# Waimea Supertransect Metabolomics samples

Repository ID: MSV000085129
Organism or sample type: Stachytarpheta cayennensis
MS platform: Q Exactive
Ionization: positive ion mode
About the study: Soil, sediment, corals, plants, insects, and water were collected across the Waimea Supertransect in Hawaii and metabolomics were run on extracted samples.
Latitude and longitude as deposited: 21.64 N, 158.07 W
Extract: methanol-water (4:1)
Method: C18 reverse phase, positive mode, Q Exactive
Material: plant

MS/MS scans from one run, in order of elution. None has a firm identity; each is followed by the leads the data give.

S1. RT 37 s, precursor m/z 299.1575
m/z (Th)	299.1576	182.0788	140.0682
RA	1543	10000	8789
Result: Ion formula probably C12H24N2NaO5+. Likely class: Carboxylic acids and derivatives. Estimated probability 0.52.
Peak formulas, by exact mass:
m/z 140.0682 C5H11NNaO2+
m/z 182.0788 C7H13NNaO3+
m/z 299.1576 C12H24N2NaO5+ (precursor)
Candidates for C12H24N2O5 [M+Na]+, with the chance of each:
COCCOCCCNC(=O)N(C)CCCC(=O)O, p=13%
none of these, p=87%

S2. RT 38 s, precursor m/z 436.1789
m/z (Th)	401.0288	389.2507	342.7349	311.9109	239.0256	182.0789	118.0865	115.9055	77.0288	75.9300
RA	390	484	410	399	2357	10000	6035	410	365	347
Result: Ranked ion formulas (unconfirmed): C22H30NO6S+ (67% of fragment height). Small ions: 118.0865 C5H12NO2+.

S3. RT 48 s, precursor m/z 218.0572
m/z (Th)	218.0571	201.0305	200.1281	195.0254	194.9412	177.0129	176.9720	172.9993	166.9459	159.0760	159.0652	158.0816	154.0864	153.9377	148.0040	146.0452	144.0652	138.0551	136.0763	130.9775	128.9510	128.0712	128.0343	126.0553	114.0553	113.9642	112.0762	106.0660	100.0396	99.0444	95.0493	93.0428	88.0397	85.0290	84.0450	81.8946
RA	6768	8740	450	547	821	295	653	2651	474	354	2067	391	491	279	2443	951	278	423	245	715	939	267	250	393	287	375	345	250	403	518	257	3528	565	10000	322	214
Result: Ion C5H13N3NaO3S+, likely [M+Na]+ of C5H13N3O3S; structure open. Likely class: Organic sulfonic acids and derivatives. This ion alone may not settle the call. Estimated probability 0.86.
Peak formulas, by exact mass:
m/z 85.0290 C4H5O2+
m/z 88.0397 C3H6NO2+
m/z 93.0428 C3H6N2Na+
m/z 100.0396 C4H6NO2+
m/z 130.9775 C2H4NaO3S+ (C3H9N3 lost)
m/z 148.0040 C2H7NNaO3S+ (C3H6N2 lost)
m/z 172.9993 C3H6N2NaO3S+ (C2H7N lost)
m/z 201.0305 C5H10N2NaO3S+ (NH3 lost)
m/z 218.0571 C5H13N3NaO3S+ (precursor)

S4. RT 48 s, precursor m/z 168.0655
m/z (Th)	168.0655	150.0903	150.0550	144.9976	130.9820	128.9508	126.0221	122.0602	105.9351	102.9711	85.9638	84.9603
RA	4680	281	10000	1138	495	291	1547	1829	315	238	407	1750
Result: Ion C8H10NO3+, likely [M+H]+ of C8H9NO3; structure open. This scan alone may not settle the call. Estimated probability 0.83.
Peak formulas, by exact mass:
m/z 122.0602 C7H8NO+ (CH2O2 lost)
m/z 150.0550 C8H8NO2+ (H2O lost)
m/z 168.0655 C8H10NO3+ (precursor)

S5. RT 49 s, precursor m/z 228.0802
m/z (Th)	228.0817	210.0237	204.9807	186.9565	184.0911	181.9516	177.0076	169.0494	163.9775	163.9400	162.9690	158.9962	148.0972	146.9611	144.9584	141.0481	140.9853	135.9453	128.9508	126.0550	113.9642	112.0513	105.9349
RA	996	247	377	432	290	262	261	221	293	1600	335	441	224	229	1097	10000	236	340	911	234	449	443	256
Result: Ranked ion formulas (unconfirmed): C9H14N3O2S+ (36% of fragment height).

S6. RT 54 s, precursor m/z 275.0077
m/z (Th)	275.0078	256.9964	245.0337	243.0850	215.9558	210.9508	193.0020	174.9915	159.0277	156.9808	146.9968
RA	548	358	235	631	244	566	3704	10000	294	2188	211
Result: Likely metal adduct ion. Estimated probability 0.73.

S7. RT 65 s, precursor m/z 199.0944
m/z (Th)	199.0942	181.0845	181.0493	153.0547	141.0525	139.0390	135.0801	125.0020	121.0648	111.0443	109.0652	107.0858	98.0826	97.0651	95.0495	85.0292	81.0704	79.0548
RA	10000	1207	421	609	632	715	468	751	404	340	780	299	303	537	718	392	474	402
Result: Ion formula probably C8H16NaO4+. Possibly formed in the source. Estimated probability 0.61.
Peak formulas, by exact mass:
m/z 79.0548 C6H7+
m/z 81.0704 C6H9+
m/z 85.0292 C4H5O2+
m/z 95.0495 C6H7O+
m/z 97.0651 C6H9O+
m/z 107.0858 C8H11+ (H5NaO4 lost)
m/z 109.0652 C7H9O+ (CH7NaO3 lost)
m/z 111.0443 C6H7O2+ (C2H9NaO2 lost)
m/z 121.0648 C8H9O+ (H7NaO3 lost)
m/z 141.0525 C5H10NaO3+ (C3H6O lost)
m/z 181.0845 C8H14NaO3+ (H2O lost)
m/z 199.0942 C8H16NaO4+ (precursor)

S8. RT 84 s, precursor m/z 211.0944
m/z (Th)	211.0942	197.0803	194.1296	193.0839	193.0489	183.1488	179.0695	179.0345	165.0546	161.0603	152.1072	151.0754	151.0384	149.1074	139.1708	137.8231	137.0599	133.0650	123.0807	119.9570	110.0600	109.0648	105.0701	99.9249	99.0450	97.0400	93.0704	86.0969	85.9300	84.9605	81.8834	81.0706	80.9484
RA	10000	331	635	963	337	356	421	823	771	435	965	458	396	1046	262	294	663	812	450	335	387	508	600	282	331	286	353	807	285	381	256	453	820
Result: Mass differences fit H2O to 193.0839, CH4O to 179.0695. Small ions: 99.0450 C5H7O2+, 81.0706 C6H9+.

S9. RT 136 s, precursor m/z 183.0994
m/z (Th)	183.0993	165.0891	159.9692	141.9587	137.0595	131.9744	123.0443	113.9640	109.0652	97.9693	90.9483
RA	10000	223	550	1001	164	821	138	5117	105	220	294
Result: Likely inorganic or metal-containing ion. This scan alone may not settle the call. Estimated probability 0.78.

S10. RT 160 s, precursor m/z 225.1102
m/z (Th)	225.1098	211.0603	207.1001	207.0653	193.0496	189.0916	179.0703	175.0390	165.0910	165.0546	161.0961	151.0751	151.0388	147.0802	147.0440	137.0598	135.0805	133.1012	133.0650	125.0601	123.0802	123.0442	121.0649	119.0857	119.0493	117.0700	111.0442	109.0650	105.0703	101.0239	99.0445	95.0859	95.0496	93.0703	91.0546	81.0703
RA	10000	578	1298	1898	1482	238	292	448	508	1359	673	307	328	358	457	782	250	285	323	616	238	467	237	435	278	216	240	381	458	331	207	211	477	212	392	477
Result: Ion formula probably C10H18NaO4+. The call may need more than this one scan. Estimated probability 0.74.
Peak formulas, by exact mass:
m/z 81.0703 C6H9+
m/z 91.0546 C7H7+
m/z 93.0703 C7H9+
m/z 95.0496 C6H7O+
m/z 95.0859 C7H11+
m/z 99.0445 C5H7O2+
m/z 101.0239 C4H5O3+
m/z 105.0703 C8H9+
m/z 109.0650 C7H9O+
m/z 111.0442 C6H7O2+
m/z 117.0700 C9H9+
m/z 119.0493 C8H7O+
m/z 119.0857 C9H11+
m/z 121.0649 C8H9O+
m/z 123.0442 C7H7O2+
m/z 123.0802 C8H11O+
m/z 125.0601 C7H9O2+
m/z 133.0650 C9H9O+ (CH9NaO3 lost)
m/z 133.1012 C10H13+ (H5NaO4 lost)
m/z 135.0805 C9H11O+ (CH7NaO3 lost)
m/z 137.0598 C8H9O2+ (C2H9NaO2 lost)
m/z 147.0802 C10H11O+ (H7NaO3 lost)
m/z 151.0751 C9H11O2+ (CH7NaO2 lost)
m/z 165.0910 C10H13O2+ (H5NaO2 lost)
m/z 207.1001 C10H16NaO3+ (H2O lost)
m/z 225.1098 C10H18NaO4+ (precursor)

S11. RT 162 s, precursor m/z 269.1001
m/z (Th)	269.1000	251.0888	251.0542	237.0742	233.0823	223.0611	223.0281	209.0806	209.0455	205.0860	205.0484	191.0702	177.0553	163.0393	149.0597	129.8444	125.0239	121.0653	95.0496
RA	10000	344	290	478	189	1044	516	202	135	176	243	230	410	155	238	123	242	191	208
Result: Ion formula probably C11H18NaO6+. This ion alone may not settle the call. Estimated probability 0.76.
Peak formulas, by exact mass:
m/z 95.0496 C6H7O+
m/z 121.0653 C8H9O+
m/z 125.0239 C6H5O3+
m/z 149.0597 C9H9O2+
m/z 163.0393 C9H7O3+
m/z 177.0553 C10H9O3+ (CH9NaO3 lost)
m/z 191.0702 C11H11O3+ (H7NaO3 lost)
m/z 209.0806 C11H13O4+ (H5NaO2 lost)
m/z 237.0742 C10H14NaO5+ (CH4O lost)
m/z 251.0888 C11H16NaO5+ (H2O lost)
m/z 269.1000 C11H18NaO6+ (precursor)

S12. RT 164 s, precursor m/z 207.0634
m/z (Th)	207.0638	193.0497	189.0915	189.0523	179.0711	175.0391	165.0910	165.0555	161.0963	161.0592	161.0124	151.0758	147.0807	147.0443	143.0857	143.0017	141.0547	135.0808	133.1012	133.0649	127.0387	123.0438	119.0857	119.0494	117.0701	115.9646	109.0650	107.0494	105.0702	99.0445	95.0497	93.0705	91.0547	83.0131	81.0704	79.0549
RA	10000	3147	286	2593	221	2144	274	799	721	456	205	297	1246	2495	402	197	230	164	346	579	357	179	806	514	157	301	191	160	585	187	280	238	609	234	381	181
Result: Mass differences fit H2O to 189.0523, CH2O2 to 161.0592. Small ions: 141.0547 C7H9O3+, 135.0808 C9H11O+, 119.0857 C9H11+, 109.0650 C7H9O+, 107.0494 C7H7O+, 105.0702 C8H9+, 99.0445 C5H7O2+, 95.0497 C6H7O+, 93.0705 C7H9+, 91.0547 C7H7+, 83.0131 C4H3O2+, 81.0704 C6H9+, 79.0549 C6H7+. Possible markers: 91.0547 (benzyl or tropylium).

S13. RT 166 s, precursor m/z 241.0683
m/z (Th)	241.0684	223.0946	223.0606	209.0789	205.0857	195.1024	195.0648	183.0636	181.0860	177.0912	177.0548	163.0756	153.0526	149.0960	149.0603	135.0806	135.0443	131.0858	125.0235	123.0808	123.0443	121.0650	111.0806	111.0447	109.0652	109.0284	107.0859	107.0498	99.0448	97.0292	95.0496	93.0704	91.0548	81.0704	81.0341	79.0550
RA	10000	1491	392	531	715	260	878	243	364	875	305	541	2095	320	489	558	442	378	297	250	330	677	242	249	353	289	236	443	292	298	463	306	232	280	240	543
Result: Ion C9H14NaO6+, likely [M+Na]+ of C9H14O6; structure open. Estimated probability 0.77.
Peak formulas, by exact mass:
m/z 79.0550 C6H7+
m/z 81.0341 C5H5O+
m/z 81.0704 C6H9+
m/z 91.0548 C7H7+
m/z 93.0704 C7H9+
m/z 95.0496 C6H7O+
m/z 97.0292 C5H5O2+
m/z 99.0448 C5H7O2+
m/z 107.0498 C7H7O+
m/z 109.0284 C6H5O2+
m/z 109.0652 C7H9O+
m/z 111.0447 C6H7O2+
m/z 111.0806 C7H11O+
m/z 121.0650 C8H9O+
m/z 123.0443 C7H7O2+
m/z 123.0808 C8H11O+
m/z 125.0235 C6H5O3+
m/z 135.0443 C8H7O2+
m/z 149.0603 C9H9O2+ (H5NaO4 lost)
m/z 153.0526 C6H10NaO3+ (C3H4O3 lost)
m/z 183.0636 C7H12NaO4+ (C2H2O2 lost)
m/z 241.0684 C9H14NaO6+ (precursor)

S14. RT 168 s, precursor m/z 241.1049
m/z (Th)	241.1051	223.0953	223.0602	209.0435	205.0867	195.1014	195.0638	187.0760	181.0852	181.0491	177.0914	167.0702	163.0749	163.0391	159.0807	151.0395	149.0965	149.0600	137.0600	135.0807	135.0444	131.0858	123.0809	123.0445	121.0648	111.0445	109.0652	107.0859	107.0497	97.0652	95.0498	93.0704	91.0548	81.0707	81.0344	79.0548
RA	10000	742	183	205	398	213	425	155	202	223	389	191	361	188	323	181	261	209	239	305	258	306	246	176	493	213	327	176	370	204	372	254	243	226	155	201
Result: Ion formula probably C10H18NaO5+. This ion alone may not settle the call. Estimated probability 0.83.
Peak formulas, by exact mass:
m/z 79.0548 C6H7+
m/z 81.0344 C5H5O+
m/z 81.0707 C6H9+
m/z 91.0548 C7H7+
m/z 93.0704 C7H9+
m/z 95.0498 C6H7O+
m/z 97.0652 C6H9O+
m/z 107.0497 C7H7O+
m/z 107.0859 C8H11+
m/z 109.0652 C7H9O+
m/z 111.0445 C6H7O2+
m/z 121.0648 C8H9O+
m/z 123.0445 C7H7O2+
m/z 123.0809 C8H11O+
m/z 131.0858 C10H11+
m/z 135.0444 C8H7O2+
m/z 135.0807 C9H11O+
m/z 137.0600 C8H9O2+
m/z 149.0600 C9H9O2+ (CH9NaO3 lost)
m/z 149.0965 C10H13O+ (H5NaO4 lost)
m/z 163.0749 C10H11O2+ (H7NaO3 lost)
m/z 167.0702 C9H11O3+ (CH7NaO2 lost)
m/z 195.0638 C8H12NaO4+ (C2H6O lost)
m/z 223.0953 C10H16NaO4+ (H2O lost)
m/z 241.1051 C10H18NaO5+ (precursor)

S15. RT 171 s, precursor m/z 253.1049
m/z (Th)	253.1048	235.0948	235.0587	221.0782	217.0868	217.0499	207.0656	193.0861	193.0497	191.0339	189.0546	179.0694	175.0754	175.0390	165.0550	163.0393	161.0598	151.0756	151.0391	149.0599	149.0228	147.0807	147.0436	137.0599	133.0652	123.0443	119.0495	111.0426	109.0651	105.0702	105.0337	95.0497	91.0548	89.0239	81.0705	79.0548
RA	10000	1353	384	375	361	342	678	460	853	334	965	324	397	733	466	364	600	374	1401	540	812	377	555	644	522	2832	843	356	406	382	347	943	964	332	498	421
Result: Ion formula probably C11H18NaO5+. The call may need more than this one scan. Estimated probability 0.54.
Peak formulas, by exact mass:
m/z 79.0548 C6H7+
m/z 81.0705 C6H9+
m/z 89.0239 C3H5O3+
m/z 91.0548 C7H7+
m/z 95.0497 C6H7O+
m/z 105.0337 C7H5O+
m/z 105.0702 C8H9+
m/z 109.0651 C7H9O+
m/z 111.0426 C4H8NaO2+
m/z 119.0495 C8H7O+
m/z 123.0443 C7H7O2+
m/z 133.0652 C9H9O+
m/z 137.0599 C8H9O2+
m/z 147.0436 C9H7O2+
m/z 147.0807 C10H11O+
m/z 149.0599 C9H9O2+
m/z 151.0391 C8H7O3+
m/z 151.0756 C9H11O2+
m/z 161.0598 C10H9O2+ (CH9NaO3 lost)
m/z 165.0550 C9H9O3+ (C2H9NaO2 lost)
m/z 175.0754 C11H11O2+ (H7NaO3 lost)
m/z 193.0861 C11H13O3+ (H5NaO2 lost)
m/z 221.0782 C10H14NaO4+ (CH4O lost)
m/z 235.0948 C11H16NaO4+ (H2O lost)
m/z 253.1048 C11H18NaO5+ (precursor)

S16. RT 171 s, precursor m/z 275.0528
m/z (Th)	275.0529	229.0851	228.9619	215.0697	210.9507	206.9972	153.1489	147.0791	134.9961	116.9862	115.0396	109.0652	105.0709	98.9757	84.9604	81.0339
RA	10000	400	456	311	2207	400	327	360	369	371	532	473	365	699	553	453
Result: Ion formula probably C12H12NaO6+. This ion alone may not settle the call.
